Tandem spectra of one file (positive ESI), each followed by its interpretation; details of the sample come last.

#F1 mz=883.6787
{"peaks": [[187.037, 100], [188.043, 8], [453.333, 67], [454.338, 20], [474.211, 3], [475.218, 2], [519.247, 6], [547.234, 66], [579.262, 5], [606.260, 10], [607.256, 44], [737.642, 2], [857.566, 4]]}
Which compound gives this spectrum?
Likely formula C28H46O3 ([2M+Na]+, ion C56H92NaO6+). Another ion of the same compound would help confirm this. Retention time: 6.7 min.
Annotated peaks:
  187.037 C9H8NaO3+
  453.333 C28H46NaO3+

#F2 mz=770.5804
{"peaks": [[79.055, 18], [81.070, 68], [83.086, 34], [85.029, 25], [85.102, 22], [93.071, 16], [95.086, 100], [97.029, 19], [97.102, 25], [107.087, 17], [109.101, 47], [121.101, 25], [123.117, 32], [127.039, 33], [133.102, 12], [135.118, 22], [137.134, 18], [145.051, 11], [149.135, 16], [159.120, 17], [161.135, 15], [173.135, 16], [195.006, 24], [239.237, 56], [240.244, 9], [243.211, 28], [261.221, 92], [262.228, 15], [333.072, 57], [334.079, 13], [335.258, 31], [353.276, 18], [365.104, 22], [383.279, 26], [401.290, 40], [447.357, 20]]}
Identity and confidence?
By mass alone: 127.039 C6H7O3+, 123.117 C9H15+, 121.101 C9H13+, 109.101 C8H13+, 95.086 C7H11+, 83.086 C6H11+, 81.070 C6H9+. Retention time: 6.6 min.

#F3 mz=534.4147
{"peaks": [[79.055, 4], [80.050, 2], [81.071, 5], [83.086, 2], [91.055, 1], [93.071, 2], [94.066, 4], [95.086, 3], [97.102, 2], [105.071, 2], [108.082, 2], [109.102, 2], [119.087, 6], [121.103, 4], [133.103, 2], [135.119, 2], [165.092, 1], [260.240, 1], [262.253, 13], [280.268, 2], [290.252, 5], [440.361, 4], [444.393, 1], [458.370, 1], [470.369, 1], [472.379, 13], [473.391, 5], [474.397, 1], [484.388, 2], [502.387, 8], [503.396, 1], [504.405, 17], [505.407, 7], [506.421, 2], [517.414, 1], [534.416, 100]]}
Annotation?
Best ion formula, uncertain: C32H56NO5+. Retention time: 6.4 min.
Possible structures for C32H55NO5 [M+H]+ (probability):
  CCC=CCC=CCC=CCCCCCC(=O)OC(CCCCCC)CCCCCCC(=O)NCC(=O)O: 0.04
  CCC=CCC=CCC=CCCCCCCCC(=O)OC(CCCCC)CCCCCC(=O)NCC(=O)O: 0.03
  other: 0.93
Annotated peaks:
  79.055 C6H7+
  80.050 C5H6N+
  81.071 C6H9+
  83.086 C6H11+
  91.055 C7H7+
  93.071 C7H9+
  94.066 C6H8N+
  95.086 C7H11+
  105.071 C8H9+
  108.082 C7H10N+
  109.102 C8H13+
  165.092 C10H13O2+
  262.253 C18H32N+
  472.379 C30H50NO3+ loss of C2H6O2
  504.405 C31H54NO4+ loss of CH2O
  506.421 C31H56NO4+ loss of CO
  534.416 precursor

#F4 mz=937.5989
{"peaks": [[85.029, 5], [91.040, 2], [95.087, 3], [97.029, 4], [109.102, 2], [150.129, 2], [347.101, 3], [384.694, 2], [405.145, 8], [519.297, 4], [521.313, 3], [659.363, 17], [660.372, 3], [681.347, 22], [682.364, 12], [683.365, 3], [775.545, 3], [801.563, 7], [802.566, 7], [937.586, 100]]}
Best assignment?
Neutral losses: C6H10O5 to 775.545. By mass alone: 97.029 C5H5O2+, 91.040 C3H7O3+, 85.029 C4H5O2+. Retention time: 6.7 min.

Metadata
Sample origin: Zea mays with Bacillus subtilis
Mass spectrometer: Q-Exactive
Preparation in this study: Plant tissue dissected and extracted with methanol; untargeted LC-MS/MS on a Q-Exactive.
Extract: methanol
Treatment: Bacillus subtilis inoculation
Material: corn plant tissue
Data set: Corn-Bacillus Interaction V
Keywords: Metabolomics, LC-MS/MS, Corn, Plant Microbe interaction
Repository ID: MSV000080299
